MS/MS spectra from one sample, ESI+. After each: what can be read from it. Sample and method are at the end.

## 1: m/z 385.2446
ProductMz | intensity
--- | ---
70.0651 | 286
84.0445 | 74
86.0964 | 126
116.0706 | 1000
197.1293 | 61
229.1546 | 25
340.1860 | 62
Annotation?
Ion C18H33N4O5+, likely [M+H]+ of C18H32N4O5; structure open. RT 4.1 min.

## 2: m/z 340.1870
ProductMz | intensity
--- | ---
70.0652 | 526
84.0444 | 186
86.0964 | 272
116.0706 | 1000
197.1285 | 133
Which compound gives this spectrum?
[M+H]+ of C16H25N3O5; a weak lead is CCC(C)C(NC(=O)C1CCC(=O)N1)C(=O)N1CCCC1C(=O)O or something close to it. RT 4.1 min.
Ranked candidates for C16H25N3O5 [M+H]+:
- CCC(C)C(NC(=O)C1CCC(=O)N1)C(=O)N1CCCC1C(=O)O, p=60%
- CC(C)CC(NC(=O)C1CCC(=O)N1)C(=O)N1CCCC1C(=O)O, p=11%
- something else, p=29%

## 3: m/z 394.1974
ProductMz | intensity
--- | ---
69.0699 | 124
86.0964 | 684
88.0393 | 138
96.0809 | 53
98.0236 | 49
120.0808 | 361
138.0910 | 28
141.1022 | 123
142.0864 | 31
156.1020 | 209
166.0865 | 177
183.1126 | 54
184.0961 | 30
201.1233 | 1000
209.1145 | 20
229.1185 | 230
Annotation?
[M+H]+ of C19H27N3O6; a weak lead is Asp-Ile-Phe, CCC(C)C(NC(=O)C(N)CC(=O)O)C(=O)NC(Cc1ccccc1)C(=O)O or something close to it. RT 4.2 min.
Ranked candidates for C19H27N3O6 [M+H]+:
- Asp-Ile-Phe, CCC(C)C(NC(=O)C(N)CC(=O)O)C(=O)NC(Cc1ccccc1)C(=O)O, p=52%
- Asp-Leu-Phe, CC(C)CC(NC(=O)C(N)CC(=O)O)C(=O)NC(Cc1ccccc1)C(=O)O, p=7%
- something else, p=41%

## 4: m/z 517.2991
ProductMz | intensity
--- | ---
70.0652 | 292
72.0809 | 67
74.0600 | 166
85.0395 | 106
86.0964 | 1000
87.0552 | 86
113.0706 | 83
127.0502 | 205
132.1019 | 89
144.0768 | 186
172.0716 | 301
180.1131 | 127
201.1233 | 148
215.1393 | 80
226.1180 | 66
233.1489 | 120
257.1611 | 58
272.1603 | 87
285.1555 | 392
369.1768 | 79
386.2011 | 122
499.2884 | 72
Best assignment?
By mass alone: 172.0716 C6H10N3O3+, 144.0768 C5H10N3O2+, 132.1019 C6H14NO2+, 127.0502 C5H7N2O2+, 86.0964 C5H12N+, 85.0395 C3H5N2O+, 74.0600 C3H8NO+, 70.0652 C4H8N+. Often a marker: 86.0964 (leucine or isoleucine immonium), 70.0652 (proline immonium); isomers are possible. No formula scored well. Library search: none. RT 4.2 min.

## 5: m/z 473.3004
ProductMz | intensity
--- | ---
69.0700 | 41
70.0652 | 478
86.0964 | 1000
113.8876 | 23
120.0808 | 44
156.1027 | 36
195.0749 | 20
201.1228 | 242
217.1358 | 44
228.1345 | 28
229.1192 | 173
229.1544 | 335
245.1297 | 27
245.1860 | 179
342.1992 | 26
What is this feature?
By mass alone: 86.0964 C5H12N+, 70.0652 C4H8N+. Often a marker: 86.0964 (leucine or isoleucine immonium), 70.0652 (proline immonium); isomers are possible. No formula scored well. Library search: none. RT 4.5 min.

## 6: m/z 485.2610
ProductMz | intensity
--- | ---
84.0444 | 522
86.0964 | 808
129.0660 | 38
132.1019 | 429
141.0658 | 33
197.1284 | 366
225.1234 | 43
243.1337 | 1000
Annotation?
Tentative composition C22H37N4O8+. Likely class: Carboxylic acids and derivatives. RT 3.9 min.

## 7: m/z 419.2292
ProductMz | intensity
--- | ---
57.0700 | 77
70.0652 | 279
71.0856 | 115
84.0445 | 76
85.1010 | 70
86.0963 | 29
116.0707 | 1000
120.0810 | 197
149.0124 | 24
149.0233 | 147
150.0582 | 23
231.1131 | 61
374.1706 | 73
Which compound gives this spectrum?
[M+H]+ of C21H30N4O5; a weak lead is CC(C)CC(NC(=O)C(Cc1c[nH]c2ccccc12)NC(=O)C(N)C(C)O)C(=O)O or something close to it. This scan alone may not settle the call. RT 4.3 min.

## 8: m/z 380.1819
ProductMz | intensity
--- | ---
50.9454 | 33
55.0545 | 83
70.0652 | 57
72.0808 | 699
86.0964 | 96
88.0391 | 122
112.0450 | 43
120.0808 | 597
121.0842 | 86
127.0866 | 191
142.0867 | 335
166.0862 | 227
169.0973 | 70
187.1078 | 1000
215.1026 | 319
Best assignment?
[M+H]+ of C18H25N3O6; a weak lead is Asp-Val-Phe, CC(C)C(NC(=O)C(N)CC(=O)O)C(=O)NC(Cc1ccccc1)C(=O)O or something close to it. Likely class: Polypeptides. RT 3.9 min.
Ranked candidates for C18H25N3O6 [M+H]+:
- Asp-Val-Phe, CC(C)C(NC(=O)C(N)CC(=O)O)C(=O)NC(Cc1ccccc1)C(=O)O, p=67%
- something else, p=33%

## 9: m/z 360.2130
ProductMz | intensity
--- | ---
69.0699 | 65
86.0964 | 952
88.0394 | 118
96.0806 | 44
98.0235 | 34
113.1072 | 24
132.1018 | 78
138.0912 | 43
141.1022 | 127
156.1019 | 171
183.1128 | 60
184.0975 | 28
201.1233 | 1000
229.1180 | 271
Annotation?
[M+H]+ of C16H29N3O6; a weak lead is Asp-Leu-Ile, CCC(C)C(NC(=O)C(CC(C)C)NC(=O)C(N)CC(=O)O)C(=O)O or something close to it. Likely class: Polypeptides. RT 4.0 min.
Ranked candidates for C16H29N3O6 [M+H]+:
- Asp-Ile-Ile, CCC(C)C(NC(=O)C(NC(=O)C(N)CC(=O)O)C(C)CC)C(=O)O, p=11%
- Asp-Leu-Ile, CCC(C)C(NC(=O)C(CC(C)C)NC(=O)C(N)CC(=O)O)C(=O)O, p=8%
- Asp-Leu-Leu, CC(C)CC(NC(=O)C(CC(C)C)NC(=O)C(N)CC(=O)O)C(=O)O, p=7%
- Asp-Ile-Leu, CCC(C)C(NC(=O)C(N)CC(=O)O)C(=O)NC(CC(C)C)C(=O)O, p=7%
- something else, p=67%

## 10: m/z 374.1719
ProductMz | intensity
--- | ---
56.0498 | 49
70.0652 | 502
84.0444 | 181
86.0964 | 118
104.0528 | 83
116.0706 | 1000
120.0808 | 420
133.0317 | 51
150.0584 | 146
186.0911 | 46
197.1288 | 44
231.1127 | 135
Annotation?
[M+H]+ of C19H23N3O5; a weak lead is O=C1CCC(C(=O)NC(Cc2ccccc2)C(=O)N2CCCC2C(=O)O)N1 or something close to it. This scan alone may not settle the call. RT 4.3 min.
Ranked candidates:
- O=C1CCC(C(=O)NC(Cc2ccccc2)C(=O)N2CCCC2C(=O)O)N1 as [M+H]+, p=53%
- Glu-Phe-Pro, NC(CCC(=O)O)C(=O)NC(Cc1ccccc1)C(=O)N1CCCC1C(=O)O as [M+H-H2O]+, p=6%
- something else, p=41%

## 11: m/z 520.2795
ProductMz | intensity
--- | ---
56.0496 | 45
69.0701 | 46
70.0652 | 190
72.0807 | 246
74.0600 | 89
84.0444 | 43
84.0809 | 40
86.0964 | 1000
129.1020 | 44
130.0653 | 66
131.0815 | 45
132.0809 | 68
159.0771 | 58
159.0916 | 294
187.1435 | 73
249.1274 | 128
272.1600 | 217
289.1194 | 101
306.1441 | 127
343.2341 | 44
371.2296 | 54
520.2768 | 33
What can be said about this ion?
Ion C25H38N5O7+, likely [M+H]+ of C25H37N5O7; structure open. Likely class: Polypeptides. This scan alone may not settle the call. RT 4.1 min.
Ranked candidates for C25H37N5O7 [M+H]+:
- CC(N)C(=O)NC(C(=O)NC(Cc1ccccc1)C(=O)N1CCCC1C(=O)NC(CO)C(=O)O)C(C)C (in silico), p=11%
- something else, p=89%

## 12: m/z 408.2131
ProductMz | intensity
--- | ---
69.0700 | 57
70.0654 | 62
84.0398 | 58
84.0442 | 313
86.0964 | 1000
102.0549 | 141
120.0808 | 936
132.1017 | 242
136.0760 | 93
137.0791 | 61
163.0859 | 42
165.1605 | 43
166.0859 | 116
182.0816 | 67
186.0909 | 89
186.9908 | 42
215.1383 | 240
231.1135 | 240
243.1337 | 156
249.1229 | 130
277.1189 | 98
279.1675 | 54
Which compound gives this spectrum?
[M+H]+ of C20H29N3O6; a weak lead is Glu-Ile-Phe, CCC(C)C(NC(=O)C(N)CCC(=O)O)C(=O)NC(Cc1ccccc1)C(=O)O or something close to it. Likely class: Polypeptides. RT 4.1 min.
Ranked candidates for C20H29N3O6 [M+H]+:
- Glu-Phe-Ile, CCC(C)C(NC(=O)C(Cc1ccccc1)NC(=O)C(N)CCC(=O)O)C(=O)O, p=10%
- Glu-Ile-Phe, CCC(C)C(NC(=O)C(N)CCC(=O)O)C(=O)NC(Cc1ccccc1)C(=O)O, p=7%
- something else, p=83%

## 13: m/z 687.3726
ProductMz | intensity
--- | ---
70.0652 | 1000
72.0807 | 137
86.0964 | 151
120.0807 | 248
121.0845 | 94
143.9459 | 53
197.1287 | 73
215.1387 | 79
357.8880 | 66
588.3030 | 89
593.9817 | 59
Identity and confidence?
Tentative composition C34H51N6O9+. RT 4.3 min.

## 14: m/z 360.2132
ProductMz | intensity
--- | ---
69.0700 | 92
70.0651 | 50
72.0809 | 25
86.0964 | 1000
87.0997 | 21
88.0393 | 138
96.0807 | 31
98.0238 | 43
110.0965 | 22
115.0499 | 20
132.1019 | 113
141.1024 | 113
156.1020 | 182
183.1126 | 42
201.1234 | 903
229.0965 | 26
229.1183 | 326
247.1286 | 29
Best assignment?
[M+H]+ of C16H29N3O6; a weak lead is Leu-Asp-Ile, CCC(C)C(NC(=O)C(CC(=O)O)NC(=O)C(N)CC(C)C)C(=O)O or something close to it. RT 4.0 min.
Ranked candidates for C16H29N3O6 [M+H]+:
- Ile-Asp-Ile, CCC(C)C(N)C(=O)NC(CC(=O)O)C(=O)NC(C(=O)O)C(C)CC, p=13%
- Leu-Asp-Ile, CCC(C)C(NC(=O)C(CC(=O)O)NC(=O)C(N)CC(C)C)C(=O)O, p=8%
- Ile-Asp-Leu, CCC(C)C(N)C(=O)NC(CC(=O)O)C(=O)NC(CC(C)C)C(=O)O, p=6%
- Leu-Asp-Leu, CC(C)CC(N)C(=O)NC(CC(=O)O)C(=O)NC(CC(C)C)C(=O)O, p=6%
- something else, p=67%

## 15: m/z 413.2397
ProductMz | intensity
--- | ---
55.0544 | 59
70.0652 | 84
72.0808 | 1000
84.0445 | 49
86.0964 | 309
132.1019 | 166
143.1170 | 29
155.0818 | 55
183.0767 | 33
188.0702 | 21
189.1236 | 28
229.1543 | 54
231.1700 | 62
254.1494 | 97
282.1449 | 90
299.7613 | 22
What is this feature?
Ion C19H33N4O6+, likely [M+H]+ of C19H32N4O6; structure open. RT 4.3 min.

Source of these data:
Sample origin: Homo sapiens
MS platform: Q Exactive
Clinical group: cystic fibrosis
Treatment: before Trikafta
Data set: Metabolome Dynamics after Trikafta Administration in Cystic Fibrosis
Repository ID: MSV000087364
